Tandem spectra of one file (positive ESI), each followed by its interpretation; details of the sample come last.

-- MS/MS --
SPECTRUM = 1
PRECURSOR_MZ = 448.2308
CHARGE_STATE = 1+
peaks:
430.2219 28 = C24H32NO6+
412.2111 31 = C24H30NO5+
386.1955 23 = C22H28NO5+
265.1906 19
243.1738 45 = C17H23O+
238.1628 21
237.1594 100
209.1645 68
188.0551 19 = C7H10NO5+
184.0966 22 = C9H14NO3+
ID: Ion formula probably C24H34NO7+. A better scan would help confirm this. (p = 0.90). Eluted at 216 s.

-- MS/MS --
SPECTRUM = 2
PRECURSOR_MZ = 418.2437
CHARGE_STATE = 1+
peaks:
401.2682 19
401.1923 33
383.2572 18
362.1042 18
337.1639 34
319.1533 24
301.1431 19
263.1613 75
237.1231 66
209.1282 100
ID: Not annotated. Eluted at 217 s.

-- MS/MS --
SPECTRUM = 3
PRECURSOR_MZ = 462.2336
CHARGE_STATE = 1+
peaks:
279.1586 100 = C16H23O4+
261.1480 64
251.1635 24 = C15H23O3+
243.1376 36 = C16H19O2+
233.1532 47 = C15H21O2+
233.0804 33 = C13H13O4+
215.1426 23 = C15H19O+
187.1478 14 = C14H19+
186.0579 15
173.0958 23 = C12H13O+
ID: Ion formula probably C21H36NO10+. (p = 0.65). Eluted at 220 s.

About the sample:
Organism: Alternaria
Instrument: Q Exactive
Time: 3 weeks
Material: fungal culture extract
Method: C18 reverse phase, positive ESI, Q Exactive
Extract: ethyl acetate
Study: Chemical and Genetic Fungal Diversity
